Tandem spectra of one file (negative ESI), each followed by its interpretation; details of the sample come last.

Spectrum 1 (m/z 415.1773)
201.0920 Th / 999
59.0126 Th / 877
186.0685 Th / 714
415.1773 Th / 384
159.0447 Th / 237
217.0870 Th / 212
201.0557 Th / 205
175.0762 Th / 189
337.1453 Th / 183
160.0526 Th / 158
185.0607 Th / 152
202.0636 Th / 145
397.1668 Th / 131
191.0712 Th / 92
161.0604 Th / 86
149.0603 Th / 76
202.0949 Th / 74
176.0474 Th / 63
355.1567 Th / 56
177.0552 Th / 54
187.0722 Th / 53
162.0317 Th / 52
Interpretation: Losses from the precursor: H2O to 397.1668. Ranked ion formulas (unconfirmed): C24H23N4O3- 0.62. If right, neutral C24H24N4O3, [M-H]-. Assuming C24H23N4O3-: fragments: 397.1668 C24H21N4O2-, 355.1567 C22H19N4O-, 217.0870 C13H13O3-, 201.0920 C13H13O2-, 201.0557 C12H9O3-, 191.0712 C11H11O3-, 186.0685 C10H8N3O-, 185.0607 C12H9O2-, 176.0474 C8H6N3O2-, 175.0762 C11H11O2-, 162.0317 C7H4N3O2-, 161.0604 C10H9O2-, 160.0526 C8H6N3O-, 159.0447 C10H7O2-, 149.0603 C9H9O2-. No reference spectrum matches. CE 27.5.

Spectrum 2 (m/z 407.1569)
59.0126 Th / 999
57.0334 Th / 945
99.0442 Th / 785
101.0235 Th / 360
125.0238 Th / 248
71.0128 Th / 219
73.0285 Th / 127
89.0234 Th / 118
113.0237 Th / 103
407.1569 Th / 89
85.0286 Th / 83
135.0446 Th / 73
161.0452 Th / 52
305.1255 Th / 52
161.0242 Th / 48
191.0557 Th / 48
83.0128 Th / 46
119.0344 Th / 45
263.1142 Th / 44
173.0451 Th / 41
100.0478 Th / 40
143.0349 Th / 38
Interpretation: Ranked ion formulas (unconfirmed): C18H23N4O7- 0.26. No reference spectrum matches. CE 27.5.

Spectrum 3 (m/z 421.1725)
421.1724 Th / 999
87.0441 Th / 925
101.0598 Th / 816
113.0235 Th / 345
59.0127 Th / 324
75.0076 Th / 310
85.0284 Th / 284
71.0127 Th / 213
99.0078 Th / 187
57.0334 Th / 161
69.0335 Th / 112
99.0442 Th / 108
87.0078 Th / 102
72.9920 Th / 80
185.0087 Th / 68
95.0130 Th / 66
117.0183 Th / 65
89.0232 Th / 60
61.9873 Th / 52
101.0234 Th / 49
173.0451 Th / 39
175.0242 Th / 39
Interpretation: Ranked ion formulas (unconfirmed): C19H25N4O7- 0.17. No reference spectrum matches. CE 27.5.

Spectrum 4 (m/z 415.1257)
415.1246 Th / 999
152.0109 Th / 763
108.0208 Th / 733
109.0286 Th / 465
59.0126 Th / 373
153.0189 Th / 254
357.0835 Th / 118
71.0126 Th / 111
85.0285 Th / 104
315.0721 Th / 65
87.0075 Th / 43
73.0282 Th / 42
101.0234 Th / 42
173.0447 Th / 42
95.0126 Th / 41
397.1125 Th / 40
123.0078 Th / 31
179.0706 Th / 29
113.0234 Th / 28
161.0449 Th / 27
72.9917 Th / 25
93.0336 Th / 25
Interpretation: Ranked ion formulas (unconfirmed): C20H20FN4O3S- 0.76; C19H19N4O7- 0.24. If right, neutral C20H21FN4O3S, [M-H]-. Assuming C20H20FN4O3S-: assigned ions: 357.0835 C17H14FN4O2S-, 173.0447 C8H10FOS-, 153.0189 C8H6FS-. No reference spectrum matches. CE 27.5.

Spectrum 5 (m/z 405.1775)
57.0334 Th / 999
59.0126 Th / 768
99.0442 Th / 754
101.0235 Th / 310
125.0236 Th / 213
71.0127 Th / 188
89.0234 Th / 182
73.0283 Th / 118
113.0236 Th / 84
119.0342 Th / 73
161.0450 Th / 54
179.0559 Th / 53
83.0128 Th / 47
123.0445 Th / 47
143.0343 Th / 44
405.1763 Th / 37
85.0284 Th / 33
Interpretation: Ranked ion formulas (unconfirmed): C19H25N4O6- 0.13. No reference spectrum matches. CE 27.5.

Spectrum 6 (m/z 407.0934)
407.0933 Th / 999 <C26H15O5- precursor>
243.0818 Th / 337 <C18H11O->
351.1034 Th / 300 <C24H15O3- loss of C2O2>
379.0982 Th / 229 <C25H15O4- loss of CO>
271.0769 Th / 213 <C19H11O2->
361.0877 Th / 172 <C25H13O3- loss of CH2O2>
335.1086 Th / 137 <C24H15O2- loss of C2O3>
136.0159 Th / 103
59.0126 Th / 57
333.0928 Th / 50 <C24H13O2- loss of C2H2O3>
360.0804 Th / 49
269.0717 Th / 45
389.0815 Th / 45
380.1017 Th / 40
352.1076 Th / 38
244.0852 Th / 37
305.0980 Th / 28 <C23H13O->
347.1520 Th / 27
96.9686 Th / 24
75.0076 Th / 22
336.1121 Th / 20
171.1020 Th / 19
Interpretation: Ion formula probably C26H15O5-. Confidence 0.80. CE 27.5.

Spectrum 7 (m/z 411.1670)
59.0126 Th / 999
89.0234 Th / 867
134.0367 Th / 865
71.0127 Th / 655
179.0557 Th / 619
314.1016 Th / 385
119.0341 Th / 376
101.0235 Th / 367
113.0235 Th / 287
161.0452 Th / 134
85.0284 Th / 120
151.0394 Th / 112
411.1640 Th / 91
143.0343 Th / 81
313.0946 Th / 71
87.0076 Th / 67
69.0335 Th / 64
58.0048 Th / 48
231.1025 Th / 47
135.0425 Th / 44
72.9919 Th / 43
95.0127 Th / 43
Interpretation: Ranked ion formulas (unconfirmed): C21H23N4O5- 0.13. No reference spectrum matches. CE 27.5.

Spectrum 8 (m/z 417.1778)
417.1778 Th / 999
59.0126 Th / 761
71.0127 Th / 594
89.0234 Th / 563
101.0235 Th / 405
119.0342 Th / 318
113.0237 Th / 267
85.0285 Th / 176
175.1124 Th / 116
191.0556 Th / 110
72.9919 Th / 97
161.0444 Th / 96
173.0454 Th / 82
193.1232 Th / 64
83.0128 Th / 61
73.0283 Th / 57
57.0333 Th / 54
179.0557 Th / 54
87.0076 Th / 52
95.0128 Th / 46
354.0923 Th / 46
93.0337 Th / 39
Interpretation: Ion formula probably C19H29O10-. This spectrum alone may not be enough to confirm it. CE 27.5.

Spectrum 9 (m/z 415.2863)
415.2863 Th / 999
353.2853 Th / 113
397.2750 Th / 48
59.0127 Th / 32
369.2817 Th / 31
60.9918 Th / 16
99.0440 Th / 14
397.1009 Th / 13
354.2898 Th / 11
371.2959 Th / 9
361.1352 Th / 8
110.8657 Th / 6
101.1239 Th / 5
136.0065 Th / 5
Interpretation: Losses from the precursor: CH2O2 to 369.2817. Ranked ion formulas (unconfirmed): C26H39O4- 0.93. Assuming C26H39O4-: main product ions: 397.2750 C26H37O3-, 371.2959 C25H39O2-, 369.2817 C25H37O2-, 353.2853 C25H37O-. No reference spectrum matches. CE 27.5.

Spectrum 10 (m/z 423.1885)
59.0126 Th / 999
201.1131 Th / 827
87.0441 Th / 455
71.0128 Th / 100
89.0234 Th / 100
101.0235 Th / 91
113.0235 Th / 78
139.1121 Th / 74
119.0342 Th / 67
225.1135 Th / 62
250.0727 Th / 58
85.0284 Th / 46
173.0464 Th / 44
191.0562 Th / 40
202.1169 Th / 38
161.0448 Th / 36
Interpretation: Ranked ion formulas (unconfirmed): C19H27N4O7- 0.30. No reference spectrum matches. CE 27.5.

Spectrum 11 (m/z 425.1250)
219.0815 Th / 999 <C16H11O->
263.0717 Th / 874 <C17H11O3->
220.0847 Th / 94
264.0750 Th / 87
Interpretation: Ion C23H21O8-, likely [M-H]- of C23H22O8; structure open. Confidence 0.70. CE 27.5.

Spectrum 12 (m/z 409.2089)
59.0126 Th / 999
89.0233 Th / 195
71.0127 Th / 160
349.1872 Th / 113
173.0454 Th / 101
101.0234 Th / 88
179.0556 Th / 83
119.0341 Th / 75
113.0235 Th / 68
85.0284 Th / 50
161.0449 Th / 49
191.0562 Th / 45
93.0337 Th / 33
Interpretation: Ranked ion formulas (unconfirmed): C19H29N4O6- 0.09. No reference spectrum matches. CE 27.5.

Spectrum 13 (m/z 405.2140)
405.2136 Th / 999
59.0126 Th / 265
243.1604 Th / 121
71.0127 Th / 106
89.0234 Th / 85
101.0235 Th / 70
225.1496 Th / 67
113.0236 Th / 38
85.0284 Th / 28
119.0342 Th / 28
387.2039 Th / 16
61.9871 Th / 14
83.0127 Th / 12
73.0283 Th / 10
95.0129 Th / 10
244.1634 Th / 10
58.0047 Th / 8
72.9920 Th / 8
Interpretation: Ranked ion formulas (unconfirmed): C20H29N4O5- 0.49. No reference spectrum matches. CE 27.5.

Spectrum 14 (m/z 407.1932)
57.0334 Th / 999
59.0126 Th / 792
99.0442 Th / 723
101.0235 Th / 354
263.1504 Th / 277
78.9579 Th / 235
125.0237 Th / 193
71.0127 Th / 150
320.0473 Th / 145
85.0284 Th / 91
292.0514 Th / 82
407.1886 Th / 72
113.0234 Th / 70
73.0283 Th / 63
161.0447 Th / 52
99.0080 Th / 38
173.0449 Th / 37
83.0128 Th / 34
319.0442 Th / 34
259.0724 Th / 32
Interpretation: Ranked ion formulas (unconfirmed): C19H27N4O6- 0.10. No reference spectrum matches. CE 27.5.

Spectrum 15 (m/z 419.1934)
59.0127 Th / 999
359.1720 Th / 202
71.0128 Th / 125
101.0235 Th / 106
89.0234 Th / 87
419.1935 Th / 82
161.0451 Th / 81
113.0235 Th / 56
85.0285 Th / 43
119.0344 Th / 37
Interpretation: Losses from the precursor: C2H4O2 to 359.1720. Ranked ion formulas (unconfirmed): C20H27N4O6- 0.17. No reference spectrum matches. CE 27.5.

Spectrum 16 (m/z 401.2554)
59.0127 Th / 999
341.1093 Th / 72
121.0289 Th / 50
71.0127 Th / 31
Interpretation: Ranked ion formulas (unconfirmed): C22H33N4O3- 0.34. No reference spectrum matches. CE 27.5.

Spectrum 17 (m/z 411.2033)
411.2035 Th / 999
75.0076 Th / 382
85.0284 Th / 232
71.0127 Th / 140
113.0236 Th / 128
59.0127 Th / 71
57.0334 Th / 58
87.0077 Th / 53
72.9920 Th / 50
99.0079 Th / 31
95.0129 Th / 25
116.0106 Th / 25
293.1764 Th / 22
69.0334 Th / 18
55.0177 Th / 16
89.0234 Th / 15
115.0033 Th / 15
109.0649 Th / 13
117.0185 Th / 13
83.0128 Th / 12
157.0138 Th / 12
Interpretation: Ranked ion formulas (unconfirmed): C22H27N4O4- 0.29. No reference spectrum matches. CE 27.5.

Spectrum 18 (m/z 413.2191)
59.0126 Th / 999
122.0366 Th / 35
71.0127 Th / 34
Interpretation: Ranked ion formulas (unconfirmed): C22H29N4O4- 0.32. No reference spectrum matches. CE 27.5.

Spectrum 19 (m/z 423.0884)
423.0884 Th / 999 <C26H15O6- precursor>
259.0767 Th / 297 <C18H11O2->
367.0981 Th / 288 <C24H15O4- loss of C2O2>
287.0720 Th / 264 <C19H11O3->
395.0931 Th / 221 <C25H15O5- loss of CO>
377.0825 Th / 188 <C25H13O4- loss of CH2O2>
136.0160 Th / 120 <C7H4O3-•>
351.1034 Th / 108 <C24H15O3- loss of C2O3>
258.0688 Th / 62 <C18H10O2-•>
349.0875 Th / 62 <C24H13O3- loss of C2H2O3>
376.0746 Th / 44
405.0771 Th / 44
368.1013 Th / 42
396.0963 Th / 34
260.0800 Th / 33
321.0929 Th / 33 <C23H13O2->
378.0854 Th / 30
288.0750 Th / 28
243.0810 Th / 23
352.1069 Th / 22
360.0793 Th / 21
93.0336 Th / 19
Interpretation: Ion formula probably C26H15O6-. Confidence 0.61. CE 27.5.

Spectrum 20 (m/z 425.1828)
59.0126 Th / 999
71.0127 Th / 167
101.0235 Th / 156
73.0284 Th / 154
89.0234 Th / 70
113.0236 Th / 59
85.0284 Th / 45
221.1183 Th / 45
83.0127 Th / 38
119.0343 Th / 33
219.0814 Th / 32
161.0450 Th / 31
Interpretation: Ranked ion formulas (unconfirmed): C22H25N4O5- 0.35. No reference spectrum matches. CE 27.5.

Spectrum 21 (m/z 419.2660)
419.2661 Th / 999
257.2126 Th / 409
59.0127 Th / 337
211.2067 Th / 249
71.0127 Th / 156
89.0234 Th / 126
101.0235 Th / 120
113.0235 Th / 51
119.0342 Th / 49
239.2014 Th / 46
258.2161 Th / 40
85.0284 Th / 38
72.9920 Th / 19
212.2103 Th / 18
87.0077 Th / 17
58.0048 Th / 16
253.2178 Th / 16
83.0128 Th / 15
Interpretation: Losses from the precursor: C6H10O5 to 257.2126. Ranked ion formulas (unconfirmed): C22H35N4O4- 0.21. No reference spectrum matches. CE 27.5.

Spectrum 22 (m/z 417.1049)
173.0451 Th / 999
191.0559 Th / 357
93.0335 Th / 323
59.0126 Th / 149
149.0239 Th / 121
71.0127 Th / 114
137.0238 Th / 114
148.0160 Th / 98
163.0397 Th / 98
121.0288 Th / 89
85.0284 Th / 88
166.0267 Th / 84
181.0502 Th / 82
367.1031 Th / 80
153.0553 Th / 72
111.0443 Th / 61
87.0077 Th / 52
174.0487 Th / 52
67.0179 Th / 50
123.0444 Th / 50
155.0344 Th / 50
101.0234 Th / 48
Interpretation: Probably not a sample metabolite as such: magnesium adduct ion, MgC16H24NO8Cl-. Confidence 0.55. CE 27.5.

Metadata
Source given for the study: Musa balbisiana
MS platform: Q Exactive
Project: Reference metabolome of Musa balbisiana, several tissues, redundant spectra removed
